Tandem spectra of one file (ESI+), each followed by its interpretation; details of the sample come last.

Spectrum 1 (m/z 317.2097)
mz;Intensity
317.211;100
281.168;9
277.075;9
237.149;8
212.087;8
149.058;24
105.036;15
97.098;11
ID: Ion formula probably C18H30NaO3+. This scan alone may not settle the call. Observed at 373 s.

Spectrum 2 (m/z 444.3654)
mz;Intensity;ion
444.367;100;C25H50NO5+ precursor
367.276;7;
228.202;6;
227.201;67;C14H27O2+
191.179;8;C14H23+
183.173;9;C12H23O+
145.051;10;
143.105;5;
133.085;7;
85.028;15;C4H5O2+
ID: Ion formula probably C25H50NO5+. This scan alone may not settle the call. Estimated probability 0.71. Observed at 374 s.

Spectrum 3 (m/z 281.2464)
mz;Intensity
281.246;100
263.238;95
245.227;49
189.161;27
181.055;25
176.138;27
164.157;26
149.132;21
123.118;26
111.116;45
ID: Likely formula C18H32O2 ([M+H]+, ion C18H33O2+). Observed at 375 s.

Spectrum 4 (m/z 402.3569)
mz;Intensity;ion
402.357;93;C23H48NO4+ precursor
400.343;6;
285.267;2;
284.265;16;
283.262;100;C18H35O2+
ID: [M]+ of C23H48NO4; probably 2-hexadecanoyloxyethyl-bis(2-hydroxyethyl)-methylazanium, CCCCCCCCCCCCCCCC(=O)OCC[N+](C)(CCO)CCO or a near isomer. Estimated probability 0.70. Observed at 378 s.
Structure candidates, most likely first: 2-hexadecanoyloxyethyl-bis(2-hydroxyethyl)-methylazanium, CCCCCCCCCCCCCCCC(=O)OCC[N+](C)(CCO)CCO as [M]+: 0.70 | 2-[2-[2-(methylamino)ethoxy]ethoxy]ethyl hexadecanoate, CCCCCCCCCCCCCCCC(=O)OCCOCCOCCNC as [M+H]+: 0.03 | something else: 0.27

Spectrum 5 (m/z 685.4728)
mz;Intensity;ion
685.470;19;C34H69O13+ precursor
359.278;4;
271.229;1;
229.207;1;
228.202;14;
227.199;100;C14H27O2+
221.138;2;
177.111;5;C8H17O4+
133.085;6;C6H13O3+
89.060;2;
ID: [M+H]+ of C34H68O13; probably CCCCCCCCCCCC(=O)OCCOCCOCCOCCOCCOCCOCCOCCOCCOCCOCCO or a near isomer. Class: Fatty Acyls. Estimated probability 0.73. Observed at 378 s.
Structure candidates for C34H68O13 [M+H]+, most likely first: CCCCCCCCCCCC(=O)OCCOCCOCCOCCOCCOCCOCCOCCOCCOCCOCCO: 0.73 | something else: 0.27

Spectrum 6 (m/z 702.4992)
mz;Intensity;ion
702.501;41;C34H72NO13+ precursor
685.478;5;C34H69O13+
642.448;2;
641.449;5;C32H65O12+
271.233;2;
229.196;1;
228.203;17;
227.200;100;C14H27O2+
177.111;3;
133.085;5;C6H13O3+
ID: [M+NH4]+ of C34H68O13; probably CCCCCCCCCCCC(=O)OCCOCCOCCOCCOCCOCCOCCOCCOCCOCCOCCO or a near isomer. Estimated probability 0.75. Observed at 378 s.
Structure candidates for C34H68O13 [M+NH4]+, most likely first: CCCCCCCCCCCC(=O)OCCOCCOCCOCCOCCOCCOCCOCCOCCOCCOCCO: 0.75 | something else: 0.25

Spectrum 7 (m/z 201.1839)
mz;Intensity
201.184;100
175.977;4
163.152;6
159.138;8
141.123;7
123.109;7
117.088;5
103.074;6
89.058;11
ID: Ion formula probably C12H25O2+. Observed at 379 s.

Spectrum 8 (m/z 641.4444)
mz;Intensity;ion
641.447;12;C32H65O12+ precursor
359.277;2;
229.207;1;
228.203;16;
227.199;100;C14H27O2+
221.139;3;
177.112;4;
133.086;3;
89.057;2;
ID: [M+H]+ of C32H64O12; probably CCCCCCCCCCCC(=O)OCCOCCOCCOCCOCCOCCOCCOCCOCCOCCO or a near isomer. Class: Fatty Acyls. Estimated probability 0.78. Observed at 381 s.
Structure candidates for C32H64O12 [M+H]+, most likely first: CCCCCCCCCCCC(=O)OCCOCCOCCOCCOCCOCCOCCOCCOCCOCCO: 0.78 | something else: 0.22

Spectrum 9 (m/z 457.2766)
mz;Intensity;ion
457.277;100;C22H42NaO8+ precursor
455.289;1;
400.272;1;
399.268;1;C20H40NaO6+
378.320;1;
377.324;3;
276.112;1;
275.109;11;C10H20NaO7+
195.125;1;
89.059;1;C4H9O2+
ID: Likely formula C22H42O8 ([M+Na]+, ion C22H42NaO8+). This scan alone may not settle the call. Estimated probability 0.83. Observed at 382 s.
Structure candidates for C22H42O8 [M+Na]+, most likely first: CCCCCCCCCCCC(=O)OCC(O)C1OCC(OCCO)C1OCCO: 0.39 | Bis[2-(2-butoxyethoxy)ethyl] hexandioate, CCCCOCCOCCOC(=O)CCCCC(=O)OCCOCCOCCCC: 0.03 | something else: 0.58

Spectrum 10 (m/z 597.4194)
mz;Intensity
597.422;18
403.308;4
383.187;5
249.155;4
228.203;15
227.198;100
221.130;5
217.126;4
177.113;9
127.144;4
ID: Likely formula C30H60O11 ([M+H]+, ion C30H61O11+). Much of the strong signal is not assigned to this ion. Observed at 383 s.

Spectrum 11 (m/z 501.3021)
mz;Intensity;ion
501.301;100;C24H46NaO9+ precursor
456.206;1;
443.292;4;
421.356;3;
347.195;2;
320.127;2;
319.134;14;C12H24NaO8+
271.186;2;C13H28NaO4+
147.113;1;
123.078;1;C6H12NaO+
ID: [M+Na]+ of C24H46O9; a weak lead is CCCCCCCCCCCC(=O)OCCOCCOCCOCCOCCOCC(=O)O or something close to it. This scan alone may not settle the call. Estimated probability 0.69. Observed at 384 s.
Structure candidates for C24H46O9 [M+Na]+, most likely first: CCCCCCCCCCCC(=O)OCCOCCOCCOCCOCCOCC(=O)O: 0.69 | something else: 0.31

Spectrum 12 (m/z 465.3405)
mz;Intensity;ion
463.304;14;
342.030;5;
245.227;5;C18H29+
229.202;6;
228.205;23;
227.201;100;C14H27O2+
188.111;8;
183.094;5;
183.045;8;
107.085;6;C8H11+
ID: Likely formula C24H48O8 ([M+H]+, ion C24H49O8+). Estimated probability 0.75. Observed at 384 s.
Structure candidates for C24H48O8 [M+H]+, most likely first: CCCCCCCCCCCC(=O)OCCOCCOCCOCCOCCOCCO: 0.38 | CCCCCCCC(=O)OCCOCCOCCOCCOCCOCCOCCCC: 0.04 | something else: 0.58

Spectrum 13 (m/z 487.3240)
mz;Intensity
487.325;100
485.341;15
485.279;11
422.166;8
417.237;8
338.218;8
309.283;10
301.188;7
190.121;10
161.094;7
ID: Ion formula probably C24H48NaO8+. Another ion of the same compound would help confirm this. Observed at 385 s.

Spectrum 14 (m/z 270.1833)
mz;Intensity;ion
270.185;100;C18H24NO+ precursor
253.197;8;
227.198;9;
225.222;7;
221.070;11;
214.157;68;C15H20N+
213.127;9;C15H17O+
212.145;13;
197.152;12;
185.154;7;
ID: Likely formula C18H23NO ([M+H]+, ion C18H24NO+). This scan alone may not settle the call. Estimated probability 0.79. Observed at 387 s.

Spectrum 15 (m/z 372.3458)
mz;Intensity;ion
372.347;100;C22H46NO3+ precursor
370.324;4;
284.267;22;
283.263;95;C18H35O2+
242.210;4;C14H28NO2+
180.869;4;
164.114;4;
157.127;5;
121.102;5;C9H13+
90.092;4;C4H12NO+
ID: Ion formula probably C22H46NO3+. This scan alone may not settle the call. Estimated probability 0.69. Observed at 388 s.
Structure candidates for C22H46NO3 [M]+, most likely first: 2-hexadecanoyloxyethyl-(2-hydroxyethyl)-dimethylazanium, CCCCCCCCCCCCCCCC(=O)OCC[N+](C)(C)CCO: 0.31 | something else: 0.69

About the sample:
Species: Homo sapiens
MS platform: maXis
Preparation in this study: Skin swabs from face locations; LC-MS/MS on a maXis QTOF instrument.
Run details: time: day 1, 4 hours after first use; treatment: Colgate facial cleanser; material: facial skin swab
Dataset: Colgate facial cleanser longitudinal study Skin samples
